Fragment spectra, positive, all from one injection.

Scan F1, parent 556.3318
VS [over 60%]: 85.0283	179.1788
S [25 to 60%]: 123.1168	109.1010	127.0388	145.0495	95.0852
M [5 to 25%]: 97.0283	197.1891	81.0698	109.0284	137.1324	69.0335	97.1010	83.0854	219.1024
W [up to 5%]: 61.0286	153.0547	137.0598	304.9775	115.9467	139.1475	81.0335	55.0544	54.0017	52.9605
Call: [M+NH4]+ of C25H46O12; a weak lead is CC(CCC1C(C)CC(OC2OC(CO)C(O)C(O)C2O)CC1(C)C)OC1OC(CO)C(O)C(O)C1O or something close to it. Eluted at 7.8 min.
Peak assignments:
  61.0286 = C2H5O2+
  69.0335 = C4H5O+
  81.0698 = C6H9+
  83.0854 = C6H11+
  85.0283 = C4H5O2+
  95.0852 = C7H11+
  97.0283 = C5H5O2+
  97.1010 = C7H13+
  109.0284 = C6H5O2+
  109.1010 = C8H13+
  123.1168 = C9H15+
  127.0388 = C6H7O3+
  137.0598 = C8H9O2+
  137.1324 = C10H17+
  145.0495 = C6H9O4+
  153.0547 = C8H9O3+
  179.1788 = C13H23+
  197.1891 = C13H25O+

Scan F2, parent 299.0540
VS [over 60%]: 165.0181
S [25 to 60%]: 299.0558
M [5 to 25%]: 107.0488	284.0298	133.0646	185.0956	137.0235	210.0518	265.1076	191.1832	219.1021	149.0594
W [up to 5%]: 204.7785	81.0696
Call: Ion formula probably C16H11O6+. Eluted at 8.0 min.
Peak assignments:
  137.0235 = C7H5O3+
  165.0181 = C8H5O4+
  299.0558 = C16H11O6+ (precursor)

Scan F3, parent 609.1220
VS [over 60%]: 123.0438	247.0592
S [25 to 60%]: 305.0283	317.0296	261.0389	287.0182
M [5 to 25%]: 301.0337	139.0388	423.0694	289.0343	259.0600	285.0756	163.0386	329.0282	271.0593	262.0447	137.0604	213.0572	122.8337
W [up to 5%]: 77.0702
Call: Ion formula probably C30H25O14+. Eluted at 7.7 min.
Peak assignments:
  123.0438 = C7H7O2+
  137.0604 = C8H9O2+
  139.0388 = C7H7O3+
  163.0386 = C9H7O3+
  247.0592 = C13H11O5+
  259.0600 = C14H11O5+
  261.0389 = C13H9O6+
  271.0593 = C15H11O5+
  285.0756 = C16H13O5+
  289.0343 = C14H9O7+
  301.0337 = C15H9O7+
  305.0283 = C14H9O8+
  317.0296 = C15H9O8+
  329.0282 = C16H9O8+
  423.0694 = C22H15O9+
Ranked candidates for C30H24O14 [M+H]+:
  O=C1c2c(O)cc3c(c2OC(c2cc(O)c(O)c(O)c2)C1O)C(c1c(O)cc(O)cc1O)C(O)C(c1cc(O)cc(O)c1)O3 (0.05)
  O=C1c2c(O)cc3c(c2OC(c2cc(O)cc(O)c2)C1O)C(c1c(O)cc(O)cc1O)C(O)C(c1cc(O)c(O)c(O)c1)O3 (0.03)
  O=C1c2c(O)cc3c(c2OC(c2cc(O)c(O)c(O)c2)C1O)C(c1c(O)cc(O)cc1O)C(O)C(c1ccc(O)c(O)c1)O3 (0.03)
  none of these (0.89)

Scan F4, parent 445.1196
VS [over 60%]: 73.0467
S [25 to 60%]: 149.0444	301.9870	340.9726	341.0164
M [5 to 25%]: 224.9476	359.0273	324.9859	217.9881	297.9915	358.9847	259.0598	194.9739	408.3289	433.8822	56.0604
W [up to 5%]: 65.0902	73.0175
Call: Likely siloxane background ion. Eluted at 7.4 min.

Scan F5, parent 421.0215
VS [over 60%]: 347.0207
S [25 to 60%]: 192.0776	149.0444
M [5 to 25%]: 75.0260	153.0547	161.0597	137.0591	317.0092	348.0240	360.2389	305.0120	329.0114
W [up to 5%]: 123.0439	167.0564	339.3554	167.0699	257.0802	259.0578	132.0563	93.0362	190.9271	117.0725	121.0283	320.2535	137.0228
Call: Mass differences fit C2H2O3 to 347.0207. By mass alone: 153.0547 C8H9O3+, 149.0444 C5H9O5+. Tentative formulas, best first: C18H13O10S+ (78% of fragment height). Eluted at 7.5 min.

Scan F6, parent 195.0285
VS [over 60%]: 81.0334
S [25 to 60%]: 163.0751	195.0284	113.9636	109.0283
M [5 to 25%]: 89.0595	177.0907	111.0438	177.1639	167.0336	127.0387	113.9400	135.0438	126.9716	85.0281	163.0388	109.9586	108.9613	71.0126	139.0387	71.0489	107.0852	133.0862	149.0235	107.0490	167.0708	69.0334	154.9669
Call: Ion formula probably C9H7O5+. Eluted at 7.9 min.
Peak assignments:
  71.0126 = C3H3O2+
  81.0334 = C5H5O+
  107.0490 = C7H7O+ (loss of C2O4)
  109.0283 = C6H5O2+ (loss of C3H2O3)
  111.0438 = C6H7O2+ (loss of C3O3)
  139.0387 = C7H7O3+ (loss of C2O2)
  149.0235 = C8H5O3+ (loss of CH2O2)
  167.0336 = C8H7O4+ (loss of CO)
  195.0284 = C9H7O5+ (precursor)

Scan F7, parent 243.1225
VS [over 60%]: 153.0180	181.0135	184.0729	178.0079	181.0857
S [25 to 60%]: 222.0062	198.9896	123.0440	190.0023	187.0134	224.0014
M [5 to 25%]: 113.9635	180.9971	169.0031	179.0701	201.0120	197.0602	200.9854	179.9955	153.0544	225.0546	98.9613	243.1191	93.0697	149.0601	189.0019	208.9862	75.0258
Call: By mass alone: 153.0544 C8H9O3+, 123.0440 C7H7O2+, 93.0697 C7H9+. Eluted at 7.4 min.

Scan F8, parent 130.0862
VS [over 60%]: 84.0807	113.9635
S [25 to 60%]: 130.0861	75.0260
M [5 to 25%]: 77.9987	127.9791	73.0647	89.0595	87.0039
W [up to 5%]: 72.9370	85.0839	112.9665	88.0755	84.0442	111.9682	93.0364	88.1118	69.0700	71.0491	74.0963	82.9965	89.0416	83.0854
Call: Ion C6H12NO2+, likely [M+H]+ of C6H11NO2; structure open. Eluted at 7.7 min.

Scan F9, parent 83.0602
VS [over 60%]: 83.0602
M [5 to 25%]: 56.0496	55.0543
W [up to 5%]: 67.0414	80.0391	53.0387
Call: Ion C4H7N2+, likely [M+H]+ of C4H6N2; structure open. Eluted at 8.0 min.

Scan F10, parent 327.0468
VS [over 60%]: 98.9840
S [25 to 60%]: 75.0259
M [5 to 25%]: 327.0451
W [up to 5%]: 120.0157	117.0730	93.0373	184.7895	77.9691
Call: Tentatively Dihydrorobinetin, O=C1c2ccc(O)cc2OC(c2cc(O)c(O)c(O)c2)C1O (C15H12O7, [M+Na]+). This scan alone may not settle the call. Eluted at 7.4 min.
Ranked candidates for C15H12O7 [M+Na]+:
  Dihydrorobinetin, O=C1c2ccc(O)cc2OC(c2cc(O)c(O)c(O)c2)C1O (0.57)
  none of these (0.43)

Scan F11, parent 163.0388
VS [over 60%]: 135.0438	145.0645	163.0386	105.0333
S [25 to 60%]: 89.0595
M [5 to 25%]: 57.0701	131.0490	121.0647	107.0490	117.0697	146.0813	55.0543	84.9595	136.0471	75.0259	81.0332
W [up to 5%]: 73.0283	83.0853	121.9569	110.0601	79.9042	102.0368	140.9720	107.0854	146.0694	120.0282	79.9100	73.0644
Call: The ion is C9H7O3+. Eluted at 7.6 min.

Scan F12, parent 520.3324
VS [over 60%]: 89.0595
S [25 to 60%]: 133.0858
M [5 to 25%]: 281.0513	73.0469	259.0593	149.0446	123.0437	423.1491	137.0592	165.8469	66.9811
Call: [M+NH4]+ of C22H46O12, probably undecaethylene glycol, OCCOCCOCCOCCOCCOCCOCCOCCOCCOCCOCCO. Class: Organooxygen compounds. Eluted at 7.4 min.
Peak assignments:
  89.0595 = C4H9O2+ from *CCOCCO
  123.0437 = C7H7O2+
  133.0858 = C6H13O3+ from *CCOCCOCCO
  137.0592 = C8H9O2+
  149.0446 = C5H9O5+
Ranked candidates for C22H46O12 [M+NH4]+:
  undecaethylene glycol, OCCOCCOCCOCCOCCOCCOCCOCCOCCOCCOCCO (0.85)
  none of these (0.15)

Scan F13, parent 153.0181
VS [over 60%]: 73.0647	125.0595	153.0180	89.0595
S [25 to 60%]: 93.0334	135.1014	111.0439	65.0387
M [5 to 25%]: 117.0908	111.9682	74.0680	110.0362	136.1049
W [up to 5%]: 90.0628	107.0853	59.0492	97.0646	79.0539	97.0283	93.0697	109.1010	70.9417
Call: Ion formula probably C7H5O4+. Some main peaks are unassigned, so the spectrum may be mixed. Eluted at 7.9 min.

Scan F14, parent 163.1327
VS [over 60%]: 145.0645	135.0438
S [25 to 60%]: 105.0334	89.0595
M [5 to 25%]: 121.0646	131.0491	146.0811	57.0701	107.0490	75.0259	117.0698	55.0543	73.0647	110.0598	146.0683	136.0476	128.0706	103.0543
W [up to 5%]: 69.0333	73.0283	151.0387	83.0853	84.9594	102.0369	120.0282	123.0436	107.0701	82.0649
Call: Ion C8H19O3+, likely [M+H]+ of C8H18O3; structure open. Some main peaks are unassigned, so the spectrum may be mixed. Eluted at 7.6 min.

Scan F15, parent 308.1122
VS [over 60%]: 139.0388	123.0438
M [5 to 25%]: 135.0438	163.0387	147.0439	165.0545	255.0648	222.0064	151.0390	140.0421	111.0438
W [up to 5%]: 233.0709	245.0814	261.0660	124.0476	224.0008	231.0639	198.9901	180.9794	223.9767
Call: Tentatively epicatechin, Oc1cc(O)c2c(c1)OC(c1ccc(O)c(O)c1)C(O)C2 (C15H14O6, [M+NH4]+). Eluted at 7.6 min.
Peak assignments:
  111.0438 = C6H7O2+
  123.0438 = C7H7O2+
  135.0438 = C8H7O2+
  139.0388 = C7H7O3+
  147.0439 = C9H7O2+
  151.0390 = C8H7O3+
  163.0387 = C9H7O3+
  165.0545 = C9H9O3+
  245.0814 = C14H13O4+ (loss of CH5NO2)
  255.0648 = C15H11O4+ (loss of 2 H2O + NH3)
Ranked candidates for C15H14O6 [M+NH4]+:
  epicatechin, Oc1cc(O)c2c(c1)OC(c1ccc(O)c(O)c1)C(O)C2 (0.67)
  Oc1cc(O)c(CC2OC2c2ccc(O)c(O)c2)c(O)c1 (0.07)
  Mesquitol, Oc1ccc(C2Oc3c(ccc(O)c3O)CC2O)cc1O (0.03)
  none of these (0.23)

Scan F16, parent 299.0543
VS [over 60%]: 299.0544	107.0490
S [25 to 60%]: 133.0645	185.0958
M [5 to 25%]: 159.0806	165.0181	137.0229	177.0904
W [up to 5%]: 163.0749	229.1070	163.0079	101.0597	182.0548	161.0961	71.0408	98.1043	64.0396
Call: By mass alone: 107.0490 C7H7O+, 101.0597 C5H9O2+. Eluted at 7.4 min.

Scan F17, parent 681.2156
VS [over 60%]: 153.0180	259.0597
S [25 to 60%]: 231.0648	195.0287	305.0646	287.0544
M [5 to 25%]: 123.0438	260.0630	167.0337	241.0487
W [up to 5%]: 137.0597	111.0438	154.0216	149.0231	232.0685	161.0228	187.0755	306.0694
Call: By mass alone: 123.0438 C7H7O2+. Tentative formulas, best first: C30H37N2O16+ (98% of fragment height). Eluted at 7.9 min.

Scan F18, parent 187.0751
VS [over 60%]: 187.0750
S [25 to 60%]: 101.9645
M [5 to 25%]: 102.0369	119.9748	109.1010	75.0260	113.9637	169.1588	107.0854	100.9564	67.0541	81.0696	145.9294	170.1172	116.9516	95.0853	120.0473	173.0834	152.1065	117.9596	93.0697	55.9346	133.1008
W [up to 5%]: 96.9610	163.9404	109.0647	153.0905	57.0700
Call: Ion formula probably C12H11O2+. This ion alone may not settle the call. Some main peaks are unassigned, so the spectrum may be mixed. Eluted at 7.8 min.

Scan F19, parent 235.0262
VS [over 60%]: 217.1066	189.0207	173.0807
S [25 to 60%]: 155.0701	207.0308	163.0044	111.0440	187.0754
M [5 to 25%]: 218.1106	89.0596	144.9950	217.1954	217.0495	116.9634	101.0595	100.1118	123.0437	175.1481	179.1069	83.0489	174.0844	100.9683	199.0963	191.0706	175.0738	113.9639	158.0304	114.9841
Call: Mass differences fit CO to 207.0308, CH2O2 to 189.0207, SO3 to 155.0701. By mass alone: 155.0701 C8H11O3+, 123.0437 C7H7O2+, 111.0440 C6H7O2+, 101.0595 C5H9O2+, 89.0596 C4H9O2+, 83.0489 C5H7O+. Commonly read as 89.0596 (polyethylene glycol unit), though other structures fit. Eluted at 7.8 min.

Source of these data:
The study covers: Bacteria, Fungi
Acquired on: Q Exactive Plus
Material: wood shavings extract
Extract: 50% methanol soak
Method: reverse phase LC-MS/MS, Q Exactive Plus
Title: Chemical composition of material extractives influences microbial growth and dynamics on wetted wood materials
